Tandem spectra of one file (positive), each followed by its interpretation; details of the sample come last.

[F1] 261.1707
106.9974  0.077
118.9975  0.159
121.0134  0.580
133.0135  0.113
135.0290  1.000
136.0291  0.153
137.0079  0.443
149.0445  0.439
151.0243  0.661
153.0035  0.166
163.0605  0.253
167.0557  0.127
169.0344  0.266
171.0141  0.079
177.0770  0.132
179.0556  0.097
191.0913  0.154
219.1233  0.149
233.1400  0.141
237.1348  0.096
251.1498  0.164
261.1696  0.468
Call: Mass differences fit C2H4 to 233.1400, C3H6 to 219.1233. Eluted at 12.0 min.

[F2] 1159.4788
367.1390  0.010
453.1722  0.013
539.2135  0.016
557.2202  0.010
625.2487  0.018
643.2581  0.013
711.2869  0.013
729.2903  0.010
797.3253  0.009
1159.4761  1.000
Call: Ion C52H80NaO27+, likely [M+Na]+ of C52H80O27; structure open. A better scan would help confirm this. Eluted at 12.3 min.
Possible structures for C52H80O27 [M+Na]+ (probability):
  12% CC(O)CC(=O)OC(C)CC(=O)OC(C)CC(=O)OC(C)CC(=O)OC(C)CC(=O)OC(C)CC(=O)OC(C)CC(=O)OC(C)CC(=O)OC(C)CC(=O)OC(C)CC(=O)OC(C)CC(=O)OC(C)CC(=O)OC(C)CC(=O)O (in silico)
  88% not listed
Annotated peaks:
  1159.4761: C52H80NaO27+ (precursor)
  367.1390: C18H23O8+

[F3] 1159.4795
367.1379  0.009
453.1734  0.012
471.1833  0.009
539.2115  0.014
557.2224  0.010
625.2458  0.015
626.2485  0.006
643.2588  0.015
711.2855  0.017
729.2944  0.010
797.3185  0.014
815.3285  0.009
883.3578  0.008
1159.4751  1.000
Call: Ion C52H80NaO27+, likely [M+Na]+ of C52H80O27; structure open. Eluted at 12.3 min.
Possible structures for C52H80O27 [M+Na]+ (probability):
  17% CC(O)CC(=O)OC(C)CC(=O)OC(C)CC(=O)OC(C)CC(=O)OC(C)CC(=O)OC(C)CC(=O)OC(C)CC(=O)OC(C)CC(=O)OC(C)CC(=O)OC(C)CC(=O)OC(C)CC(=O)OC(C)CC(=O)OC(C)CC(=O)O (in silico)
  83% not listed

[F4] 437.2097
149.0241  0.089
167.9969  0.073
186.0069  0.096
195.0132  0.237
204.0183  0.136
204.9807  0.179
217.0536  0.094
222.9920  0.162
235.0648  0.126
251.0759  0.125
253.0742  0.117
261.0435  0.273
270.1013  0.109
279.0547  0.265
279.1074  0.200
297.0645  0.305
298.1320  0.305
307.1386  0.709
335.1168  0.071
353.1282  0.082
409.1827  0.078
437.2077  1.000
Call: Ranked ion formulas (unconfirmed): C22H33N2O5S+ (92% of fragment height). Eluted at 12.5 min.

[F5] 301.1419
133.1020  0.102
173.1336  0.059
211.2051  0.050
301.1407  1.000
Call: Tentative composition C16H22NaO4+. A better scan would help confirm this. Eluted at 13.1 min.

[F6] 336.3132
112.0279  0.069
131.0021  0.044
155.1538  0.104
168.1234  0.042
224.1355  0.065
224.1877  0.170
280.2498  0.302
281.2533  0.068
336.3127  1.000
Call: [M+H]+ of C19H37N5; best candidate, uncertain: 2-N,2-N,4-N,4-N-tetrabutyl-1,3,5-triazine-2,4-diamine, CCCCN(CCCC)c1ncnc(N(CCCC)CCCC)n1. A better scan would help confirm this. Eluted at 13.4 min.
Possible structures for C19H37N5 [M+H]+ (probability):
  55% 2-N,2-N,4-N,4-N-tetrabutyl-1,3,5-triazine-2,4-diamine, CCCCN(CCCC)c1ncnc(N(CCCC)CCCC)n1
  3% CC(C)CN(CC(C)C)c1ncnc(N(CC(C)C)CC(C)C)n1 (in silico)
  42% not listed
Annotated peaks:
  336.3127: C19H38N5+ (precursor)
  280.2498: C15H30N5+ (C4H8 lost)
  224.1877: C11H22N5+
  168.1234: C7H14N5+
  155.1538: C9H19N2+

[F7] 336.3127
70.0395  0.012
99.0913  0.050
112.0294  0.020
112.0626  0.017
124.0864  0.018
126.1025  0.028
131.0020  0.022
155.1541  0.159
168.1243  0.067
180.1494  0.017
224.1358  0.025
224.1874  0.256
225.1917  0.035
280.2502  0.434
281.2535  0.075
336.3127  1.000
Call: [M+H]+ of C19H37N5; best candidate, uncertain: 2-N,2-N,4-N,4-N-tetrabutyl-1,3,5-triazine-2,4-diamine, CCCCN(CCCC)c1ncnc(N(CCCC)CCCC)n1. Eluted at 13.4 min.
Possible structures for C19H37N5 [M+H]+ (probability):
  60% 2-N,2-N,4-N,4-N-tetrabutyl-1,3,5-triazine-2,4-diamine, CCCCN(CCCC)c1ncnc(N(CCCC)CCCC)n1
  3% CC(C)CN(CC(C)C)c1ncnc(N(CC(C)C)CC(C)C)n1 (in silico)
  37% not listed
Annotated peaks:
  336.3127: C19H38N5+ (precursor)
  280.2502: C15H30N5+ (C4H8 lost)
  224.1874: C11H22N5+
  168.1243: C7H14N5+
  155.1541: C9H19N2+
  126.1025: C6H12N3+
  124.0864: C6H10N3+
  99.0913: C5H11N2+

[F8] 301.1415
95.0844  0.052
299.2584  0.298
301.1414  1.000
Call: Composition C16H22NaO4+; not identified further. Another ion of the same compound would help confirm this. Eluted at 13.7 min.

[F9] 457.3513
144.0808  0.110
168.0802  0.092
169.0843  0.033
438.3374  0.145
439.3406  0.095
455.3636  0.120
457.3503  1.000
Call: Mass differences fit H2O to 439.3406. Small ions: 144.0808 C10H10N+. Eluted at 14.6 min.

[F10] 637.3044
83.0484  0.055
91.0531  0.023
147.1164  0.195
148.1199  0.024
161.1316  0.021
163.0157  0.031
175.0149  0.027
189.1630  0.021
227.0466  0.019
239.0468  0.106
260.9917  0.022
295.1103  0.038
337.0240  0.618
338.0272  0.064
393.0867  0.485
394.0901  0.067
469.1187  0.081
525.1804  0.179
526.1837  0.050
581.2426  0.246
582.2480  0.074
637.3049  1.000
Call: Ion C33H51O8P2+, likely [M+H]+ of C33H50O8P2; structure open. Class: Organic phosphoric acids and derivatives. Eluted at 15.6 min.
Possible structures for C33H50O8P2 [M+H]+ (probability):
  48% CC(C)(C)c1ccc(OP2(=O)OCC3(CO2)COP(=O)(Oc2ccc(C(C)(C)C)cc2C(C)(C)C)OC3)c(C(C)(C)C)c1
  52% not listed
Annotated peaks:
  637.3049: C33H51O8P2+ (precursor)
  581.2426: C29H43O8P2+ (C4H8 lost)
  525.1804: C25H35O8P2+
  469.1187: C21H27O8P2+
  393.0867: C15H23O8P2+
  175.0149: C6H8O4P+
  163.0157: C5H8O4P+
  147.1164: C11H15+
  83.0484: C5H7O+

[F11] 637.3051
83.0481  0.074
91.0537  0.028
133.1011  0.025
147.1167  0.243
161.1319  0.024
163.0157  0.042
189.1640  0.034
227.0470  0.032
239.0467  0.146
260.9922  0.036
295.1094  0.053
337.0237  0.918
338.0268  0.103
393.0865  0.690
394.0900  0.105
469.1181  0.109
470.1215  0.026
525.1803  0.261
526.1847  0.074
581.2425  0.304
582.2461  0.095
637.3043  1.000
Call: Tentative composition C33H51O8P2+. Eluted at 15.6 min.
Possible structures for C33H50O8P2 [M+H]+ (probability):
  47% CC(C)(C)c1ccc(OP2(=O)OCC3(CO2)COP(=O)(Oc2ccc(C(C)(C)C)cc2C(C)(C)C)OC3)c(C(C)(C)C)c1
  53% not listed
Annotated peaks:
  637.3043: C33H51O8P2+ (precursor)
  581.2425: C29H43O8P2+ (C4H8 lost)
  525.1803: C25H35O8P2+
  469.1181: C21H27O8P2+
  393.0865: C15H23O8P2+
  163.0157: C5H8O4P+
  147.1167: C11H15+
  83.0481: C5H7O+

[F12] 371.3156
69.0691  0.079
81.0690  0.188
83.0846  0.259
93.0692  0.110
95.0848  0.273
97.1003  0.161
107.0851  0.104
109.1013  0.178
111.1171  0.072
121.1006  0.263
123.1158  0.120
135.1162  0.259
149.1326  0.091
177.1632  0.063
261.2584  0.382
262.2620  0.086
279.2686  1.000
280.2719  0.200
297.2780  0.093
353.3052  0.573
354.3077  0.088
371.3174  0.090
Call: A weak lead: MG 19:1, C22H42O4, [M+H]+. Eluted at 15.9 min.
Annotated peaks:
  371.3174: C22H43O4+ (precursor)
  353.3052: C22H41O3+ (H2O lost)
  297.2780: C19H37O2+ (C3H6O2 lost)
  279.2686: C19H35O+ (C3H8O3 lost)
  261.2584: C19H33+
  177.1632: C13H21+
  149.1326: C11H17+
  135.1162: C10H15+
  123.1158: C9H15+
  121.1006: C9H13+
  111.1171: C8H15+
  109.1013: C8H13+
  107.0851: C8H11+
  97.1003: C7H13+
  95.0848: C7H11+
  93.0692: C7H9+
  83.0846: C6H11+
  81.0690: C6H9+
  69.0691: C5H9+

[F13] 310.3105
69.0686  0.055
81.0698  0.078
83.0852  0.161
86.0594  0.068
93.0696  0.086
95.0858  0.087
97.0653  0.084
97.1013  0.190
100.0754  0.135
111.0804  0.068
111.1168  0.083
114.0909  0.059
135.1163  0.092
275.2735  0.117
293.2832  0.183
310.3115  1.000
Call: Likely the lipid FA 20:1 amide (C20H39NO, [M+H]+). Eluted at 16.3 min.
Annotated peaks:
  310.3115: C20H40NO+ (precursor)
  293.2832: C20H37O+ (NH3 lost)
  275.2735: C20H35+ (H2O + NH3 lost)
  135.1163: C10H15+
  114.0909: C6H12NO+
  111.1168: C8H15+
  111.0804: C7H11O+
  100.0754: C5H10NO+
  97.1013: C7H13+
  97.0653: C6H9O+
  95.0858: C7H11+
  93.0696: C7H9+
  86.0594: C4H8NO+
  83.0852: C6H11+
  81.0698: C6H9+
  69.0686: C5H9+

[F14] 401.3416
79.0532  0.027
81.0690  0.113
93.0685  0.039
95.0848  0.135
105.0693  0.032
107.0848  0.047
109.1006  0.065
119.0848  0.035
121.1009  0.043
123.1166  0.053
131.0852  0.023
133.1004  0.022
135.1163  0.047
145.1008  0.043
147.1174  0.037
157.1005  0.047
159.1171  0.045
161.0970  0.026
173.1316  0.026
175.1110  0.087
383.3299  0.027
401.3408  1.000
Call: [M+H]+ of C27H44O2; best candidate, uncertain: 7-Oxocholesterol, CC(C)CCCC(C)C1CCC2C3C(=O)C=C4CC(O)CCC4(C)C3CCC12C. Class: Steroids and steroid derivatives. Eluted at 16.9 min.
Possible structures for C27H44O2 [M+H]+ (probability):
  59% 7-Oxocholesterol, CC(C)CCCC(C)C1CCC2C3C(=O)C=C4CC(O)CCC4(C)C3CCC12C
  41% not listed
Annotated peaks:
  401.3408: C27H45O2+ (precursor)
  383.3299: C27H43O+ (H2O lost)
  175.1110: C12H15O+
  173.1316: C13H17+
  159.1171: C12H15+
  157.1005: C12H13+
  147.1174: C11H15+
  145.1008: C11H13+
  135.1163: C10H15+
  133.1004: C10H13+
  131.0852: C10H11+
  123.1166: C9H15+
  121.1009: C9H13+
  119.0848: C9H11+
  109.1006: C8H13+
  107.0848: C8H11+
  105.0693: C8H9+
  95.0848: C7H11+
  93.0685: C7H9+
  81.0690: C6H9+
  79.0532: C6H7+

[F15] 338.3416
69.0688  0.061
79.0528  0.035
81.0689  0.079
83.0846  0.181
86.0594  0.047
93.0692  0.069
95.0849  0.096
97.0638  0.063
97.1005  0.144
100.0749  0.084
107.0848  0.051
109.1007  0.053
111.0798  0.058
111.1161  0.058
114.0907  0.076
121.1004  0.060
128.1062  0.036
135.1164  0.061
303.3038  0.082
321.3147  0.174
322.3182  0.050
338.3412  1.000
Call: Ion C22H44NO+, likely [M+H]+ of C22H43NO; structure open. Class: Fatty Acyls. Eluted at 17.7 min.
Annotated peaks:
  338.3412: C22H44NO+ (precursor)
  321.3147: C22H41O+ (NH3 lost)
  303.3038: C22H39+ (H2O + NH3 lost)
  135.1164: C10H15+
  128.1062: C7H14NO+
  121.1004: C9H13+
  114.0907: C6H12NO+
  111.1161: C8H15+
  111.0798: C7H11O+
  109.1007: C8H13+
  107.0848: C8H11+
  100.0749: C5H10NO+
  97.1005: C7H13+
  97.0638: C6H9O+
  95.0849: C7H11+
  93.0692: C7H9+
  86.0594: C4H8NO+
  83.0846: C6H11+
  81.0689: C6H9+
  79.0528: C6H7+
  69.0688: C5H9+

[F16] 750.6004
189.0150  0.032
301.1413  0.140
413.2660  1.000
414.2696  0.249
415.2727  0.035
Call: Ranked ion formulas (unconfirmed): C41H85NO8P+ (93% of fragment height). If right, neutral C41H84NO8P, [M+H]+. Eluted at 17.8 min.

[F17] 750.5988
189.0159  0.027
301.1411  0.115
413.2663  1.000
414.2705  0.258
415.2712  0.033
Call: Ranked ion formulas (unconfirmed): C41H85NO8P+ (100% of fragment height). If right, neutral C41H84NO8P, [M+H]+. Eluted at 17.8 min.

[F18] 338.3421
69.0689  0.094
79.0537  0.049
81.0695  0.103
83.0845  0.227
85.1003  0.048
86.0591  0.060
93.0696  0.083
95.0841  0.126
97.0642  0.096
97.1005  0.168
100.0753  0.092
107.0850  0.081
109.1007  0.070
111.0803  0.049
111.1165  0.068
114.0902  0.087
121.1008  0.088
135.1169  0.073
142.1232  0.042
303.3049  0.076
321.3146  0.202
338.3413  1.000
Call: Ion C22H44NO+, likely [M+H]+ of C22H43NO; structure open. Class: Fatty Acyls. Eluted at 17.9 min.
Annotated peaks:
  338.3413: C22H44NO+ (precursor)
  321.3146: C22H41O+ (NH3 lost)
  303.3049: C22H39+ (H2O + NH3 lost)
  142.1232: C8H16NO+
  135.1169: C10H15+
  121.1008: C9H13+
  114.0902: C6H12NO+
  111.1165: C8H15+
  111.0803: C7H11O+
  109.1007: C8H13+
  107.0850: C8H11+
  100.0753: C5H10NO+
  97.1005: C7H13+
  97.0642: C6H9O+
  95.0841: C7H11+
  93.0696: C7H9+
  86.0591: C4H8NO+
  85.1003: C6H13+
  83.0845: C6H11+
  81.0695: C6H9+
  79.0537: C6H7+
  69.0689: C5H9+

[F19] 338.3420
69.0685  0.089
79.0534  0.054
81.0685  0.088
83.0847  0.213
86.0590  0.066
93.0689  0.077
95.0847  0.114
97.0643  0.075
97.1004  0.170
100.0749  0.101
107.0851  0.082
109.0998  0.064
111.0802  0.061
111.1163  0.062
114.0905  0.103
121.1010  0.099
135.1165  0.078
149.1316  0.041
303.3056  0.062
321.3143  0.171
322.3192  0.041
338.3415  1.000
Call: Ion C22H44NO+, likely [M+H]+ of C22H43NO; structure open. Class: Fatty Acyls. Eluted at 18.0 min.
Annotated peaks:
  338.3415: C22H44NO+ (precursor)
  321.3143: C22H41O+ (NH3 lost)
  303.3056: C22H39+ (H2O + NH3 lost)
  149.1316: C11H17+
  135.1165: C10H15+
  121.1010: C9H13+
  114.0905: C6H12NO+
  111.1163: C8H15+
  111.0802: C7H11O+
  109.0998: C8H13+
  107.0851: C8H11+
  100.0749: C5H10NO+
  97.1004: C7H13+
  97.0643: C6H9O+
  95.0847: C7H11+
  93.0689: C7H9+
  86.0590: C4H8NO+
  83.0847: C6H11+
  81.0685: C6H9+
  79.0534: C6H7+
  69.0685: C5H9+

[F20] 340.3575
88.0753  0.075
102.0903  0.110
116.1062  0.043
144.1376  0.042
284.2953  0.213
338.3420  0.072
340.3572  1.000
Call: Ion C22H46NO+, likely [M+H]+ of C22H45NO; structure open. Class: Fatty Acyls. Eluted at 18.1 min.
Possible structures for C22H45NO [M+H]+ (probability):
  23% N-butyloctadecanamide, CCCCCCCCCCCCCCCCCC(=O)NCCCC
  77% not listed
Annotated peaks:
  340.3572: C22H46NO+ (precursor)
  284.2953: C18H38NO+ (C4H8 lost)
  144.1376: C8H18NO+
  116.1062: C6H14NO+
  102.0903: C5H12NO+
  88.0753: C4H10NO+

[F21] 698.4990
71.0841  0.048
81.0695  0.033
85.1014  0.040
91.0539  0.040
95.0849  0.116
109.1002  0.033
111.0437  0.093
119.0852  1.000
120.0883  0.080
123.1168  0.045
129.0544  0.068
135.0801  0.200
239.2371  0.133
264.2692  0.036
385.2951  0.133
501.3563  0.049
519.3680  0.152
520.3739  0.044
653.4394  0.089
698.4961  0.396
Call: Ranked ion formulas (unconfirmed): C42H68NO7+ (95% of fragment height). Small ions: 119.0852 C9H11+, 95.0849 C7H11+. Eluted at 19.1 min.

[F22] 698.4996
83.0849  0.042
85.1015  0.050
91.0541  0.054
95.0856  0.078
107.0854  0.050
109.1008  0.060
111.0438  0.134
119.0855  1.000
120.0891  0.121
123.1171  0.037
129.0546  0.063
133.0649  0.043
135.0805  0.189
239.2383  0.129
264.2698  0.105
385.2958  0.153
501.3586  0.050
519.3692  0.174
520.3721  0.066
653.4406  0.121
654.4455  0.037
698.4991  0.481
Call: Ranked ion formulas (unconfirmed): C42H68NO7+ (89% of fragment height). Mass differences fit C2H7N to 653.4406. Small ions: 119.0855 C9H11+, 109.1008 C8H13+, 107.0854 C8H11+, 95.0856 C7H11+, 91.0541 C7H7+, 85.1015 C6H13+. Eluted at 19.1 min.

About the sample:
Species: Burkholderia cenocepacia
MS platform: impact II
Sample metadata: medium: synthetic CF sputum medium (SCFM2); strain: J2315; method: positive mode, impact II
Dataset: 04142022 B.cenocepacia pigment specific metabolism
